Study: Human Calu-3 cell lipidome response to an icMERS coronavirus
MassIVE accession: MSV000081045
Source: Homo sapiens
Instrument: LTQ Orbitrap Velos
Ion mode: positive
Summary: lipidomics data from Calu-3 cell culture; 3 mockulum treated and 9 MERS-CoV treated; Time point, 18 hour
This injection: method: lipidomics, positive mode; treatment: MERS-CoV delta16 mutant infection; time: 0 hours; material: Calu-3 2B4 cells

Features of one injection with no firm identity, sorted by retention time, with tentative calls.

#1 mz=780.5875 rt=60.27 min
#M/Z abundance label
389.399 43.3
392.352 100.0 C25H46NO2+
639.628 5.3
762.686 12.3
Identity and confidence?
Ion formula probably C45H83NO7P+. Class: Glycerophospholipids.

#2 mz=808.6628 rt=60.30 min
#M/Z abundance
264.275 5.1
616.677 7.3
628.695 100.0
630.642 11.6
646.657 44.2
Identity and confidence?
Ion formula C48H90NO8+; adduct and structure open. A better scan would help confirm this. Much of the strong signal is not assigned to this ion.

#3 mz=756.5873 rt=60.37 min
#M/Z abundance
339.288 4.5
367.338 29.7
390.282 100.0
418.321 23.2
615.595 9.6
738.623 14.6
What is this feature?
Ion formula C43H83NO7P+; adduct and structure open. A better scan would help confirm this.

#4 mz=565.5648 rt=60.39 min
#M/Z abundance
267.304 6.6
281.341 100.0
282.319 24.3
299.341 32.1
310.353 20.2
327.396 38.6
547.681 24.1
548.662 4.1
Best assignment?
Ion formula C36H73N2O2+; adduct and structure open. A better scan would help confirm this. Much of the strong signal is not assigned to this ion.

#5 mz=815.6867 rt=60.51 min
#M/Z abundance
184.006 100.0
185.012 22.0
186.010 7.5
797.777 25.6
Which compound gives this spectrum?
Ion formula probably C47H94N2O6P+. The selected precursor is its M+2 isotope peak.

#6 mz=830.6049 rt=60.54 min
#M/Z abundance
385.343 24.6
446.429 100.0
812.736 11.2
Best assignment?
Ion formula C49H85NO7P+; adduct and structure open. A better scan would help confirm this.

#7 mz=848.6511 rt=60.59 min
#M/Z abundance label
184.046 100.0 C4H10NO7+
283.315 4.4
311.363 4.5
663.752 9.7
707.749 37.5
788.750 8.6
789.717 6.6
What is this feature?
Likely the lipid HexCer 42:2;O3 (C48H91NO9, [M+Na]+). A better scan would help confirm this.

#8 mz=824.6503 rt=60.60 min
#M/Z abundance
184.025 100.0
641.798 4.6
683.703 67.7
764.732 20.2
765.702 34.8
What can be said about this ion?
Ion formula C48H91NO7P+; adduct and structure open. A better scan would help confirm this.

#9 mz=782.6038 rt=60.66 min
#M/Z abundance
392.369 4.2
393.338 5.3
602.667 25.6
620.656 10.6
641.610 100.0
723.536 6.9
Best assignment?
Ion formula probably C45H85NO7P+.

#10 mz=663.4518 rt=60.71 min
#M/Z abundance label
439.204 12.8 C26H32O4P+
495.266 100.0 C30H40O4P+
551.328 78.2 C34H48O4P+
607.391 28.0 C38H56O4P+
663.454 5.2 precursor
Which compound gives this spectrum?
Likely Tris(2,4-di-tert-butylphenyl)phosphate, CC(C)(C)c1ccc(OP(=O)(Oc2ccc(C(C)(C)C)cc2C(C)(C)C)Oc2ccc(C(C)(C)C)cc2C(C)(C)C)c(C(C)(C)C)c1 or a close isomer (C42H63O4P, [M+H]+). Class: Organic phosphoric acids and derivatives.
Candidates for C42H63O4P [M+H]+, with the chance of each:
- 0.40 Tris(2,4-di-tert-butylphenyl)phosphate, CC(C)(C)c1ccc(OP(=O)(Oc2ccc(C(C)(C)C)cc2C(C)(C)C)Oc2ccc(C(C)(C)C)cc2C(C)(C)C)c(C(C)(C)C)c1
- 0.04 tris(3,5-ditert-butylphenyl) phosphate, CC(C)(C)c1cc(OP(=O)(Oc2cc(C(C)(C)C)cc(C(C)(C)C)c2)Oc2cc(C(C)(C)C)cc(C(C)(C)C)c2)cc(C(C)(C)C)c1
- 0.56 other

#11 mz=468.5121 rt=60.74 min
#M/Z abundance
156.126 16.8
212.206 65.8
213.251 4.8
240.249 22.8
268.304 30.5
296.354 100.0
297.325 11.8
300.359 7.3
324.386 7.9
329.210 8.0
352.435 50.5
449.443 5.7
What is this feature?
Ion formula probably C31H66NO+. A better scan would help confirm this. Much of the strong signal is not assigned to this ion.

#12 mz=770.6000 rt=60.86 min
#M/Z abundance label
146.982 36.4 C2H5NaO4P+
184.073 100.0
378.308 4.5
565.556 30.6 C37H73O3+
587.538 10.2
711.530 41.8 C39H77NaO7P+
Which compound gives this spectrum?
Ion formula probably C42H86NNaO7P+. Class: Glycerophospholipids.

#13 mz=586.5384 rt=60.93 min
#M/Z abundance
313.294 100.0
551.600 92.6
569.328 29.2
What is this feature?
Ion formula probably C35H72NO5+. A better scan would help confirm this. Much of the strong signal is not assigned to this ion.

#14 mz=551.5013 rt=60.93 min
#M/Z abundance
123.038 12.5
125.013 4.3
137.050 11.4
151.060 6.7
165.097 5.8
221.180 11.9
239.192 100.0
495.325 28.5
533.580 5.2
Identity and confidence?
Ion formula C35H67O4+; adduct and structure open. A better scan would help confirm this. Much of the strong signal is not assigned to this ion.

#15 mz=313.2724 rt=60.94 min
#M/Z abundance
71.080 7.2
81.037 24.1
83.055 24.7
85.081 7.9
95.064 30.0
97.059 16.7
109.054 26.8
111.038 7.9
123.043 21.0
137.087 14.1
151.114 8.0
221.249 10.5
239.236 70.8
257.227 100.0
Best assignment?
Ion formula probably C19H37O3+.

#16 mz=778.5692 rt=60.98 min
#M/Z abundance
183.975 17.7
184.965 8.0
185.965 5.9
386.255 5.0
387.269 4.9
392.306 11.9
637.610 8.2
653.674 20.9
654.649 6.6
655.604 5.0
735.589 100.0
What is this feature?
Ion formula probably C43H82NNaO7P+. A better scan would help confirm this. Much of the strong signal is not assigned to this ion.

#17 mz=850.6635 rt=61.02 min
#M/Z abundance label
184.073 100.0 C5H15NO4P+
185.077 4.2
850.667 11.7 precursor
Which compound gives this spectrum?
C50H93NO7P+; most likely C50H92NO7P as [M+H]+. No structure assigned.

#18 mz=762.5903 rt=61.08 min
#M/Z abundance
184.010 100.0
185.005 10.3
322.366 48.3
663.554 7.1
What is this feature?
Ion formula probably C42H83NO8P+. The selected precursor is its M+2 isotope peak.

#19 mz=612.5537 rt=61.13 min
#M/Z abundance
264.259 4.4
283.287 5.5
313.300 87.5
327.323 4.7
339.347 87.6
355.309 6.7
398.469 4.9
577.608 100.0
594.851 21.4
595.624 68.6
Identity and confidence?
Ion formula probably C37H74NO5+. Much of the strong signal is not assigned to this ion.

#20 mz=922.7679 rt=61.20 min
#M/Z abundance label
93.070 25.1 C7H9+
95.085 69.2 C7H11+
97.101 23.2 C7H13+
109.101 49.5 C8H13+
121.101 42.0 C9H13+
123.117 25.7 C9H15+
147.117 26.4 C11H15+
161.133 22.5 C12H17+
165.128 26.7 C11H17O+
277.217 100.0 C18H29O2+
295.227 53.6 C18H31O3+
313.274 55.4 C19H37O3+
575.504 31.4 C37H67O4+
593.514 30.5 C37H69O5+
Annotation?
Ion formula probably C55H104NO9+.

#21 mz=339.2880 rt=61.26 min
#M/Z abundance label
93.070 2.5 C7H9+
95.085 11.2 C7H11+
97.101 9.2 C7H13+
107.085 3.3 C8H11+
109.101 8.4 C8H13+
111.117 4.5 C8H15+
121.101 10.1 C9H13+
123.117 3.7 C9H15+
135.117 9.7 C10H15+
149.133 5.8 C11H17+
163.148 2.8 C12H19+
247.242 5.1 C18H31+
265.253 7.0 C18H33O+
339.290 100.0 precursor
Annotation?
C21H39O3+; most likely C21H40O4 as [M+H-H2O]+. No structure assigned.

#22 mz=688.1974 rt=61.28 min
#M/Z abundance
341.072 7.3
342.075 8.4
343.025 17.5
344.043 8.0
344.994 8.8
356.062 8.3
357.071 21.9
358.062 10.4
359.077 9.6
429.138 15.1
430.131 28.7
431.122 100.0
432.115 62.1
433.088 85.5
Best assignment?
Formula candidates: C34H35NNaO13+, score 0.11.

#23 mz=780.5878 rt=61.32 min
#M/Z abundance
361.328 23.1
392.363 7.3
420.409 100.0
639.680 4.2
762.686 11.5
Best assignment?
Ion formula C45H83NO7P+; adduct and structure open. A better scan would help confirm this. Much of the strong signal is not assigned to this ion.

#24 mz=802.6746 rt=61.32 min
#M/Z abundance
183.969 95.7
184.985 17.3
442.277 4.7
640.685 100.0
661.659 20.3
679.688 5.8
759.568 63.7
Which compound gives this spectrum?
Ion formula C46H92NO9+; adduct and structure open. A better scan would help confirm this. Much of the strong signal is not assigned to this ion.

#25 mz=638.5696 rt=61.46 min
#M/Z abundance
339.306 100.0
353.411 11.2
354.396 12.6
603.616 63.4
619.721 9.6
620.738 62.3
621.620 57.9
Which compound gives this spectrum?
Ion formula probably C39H76NO5+. A better scan would help confirm this. Much of the strong signal is not assigned to this ion.

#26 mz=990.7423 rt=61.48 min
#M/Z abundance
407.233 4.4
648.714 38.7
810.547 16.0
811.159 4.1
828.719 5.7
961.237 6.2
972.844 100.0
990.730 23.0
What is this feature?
Ion formula probably C54H104NO14+. Another ion of the same compound would help confirm this. Much of the strong signal is not assigned to this ion.

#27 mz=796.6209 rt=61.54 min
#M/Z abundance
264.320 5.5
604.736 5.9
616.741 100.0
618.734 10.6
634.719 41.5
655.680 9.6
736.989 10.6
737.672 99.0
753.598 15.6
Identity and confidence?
Ion formula probably C44H88NNaO7P+. A better scan would help confirm this. Much of the strong signal is not assigned to this ion.

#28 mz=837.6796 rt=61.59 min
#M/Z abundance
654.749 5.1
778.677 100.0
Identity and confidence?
Ion formula C47H95N2NaO6P+; adduct and structure open. A better scan would help confirm this.

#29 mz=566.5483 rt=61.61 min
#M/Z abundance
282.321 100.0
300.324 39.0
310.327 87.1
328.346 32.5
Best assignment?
Ion formula probably C36H72NO3+. Much of the strong signal is not assigned to this ion.
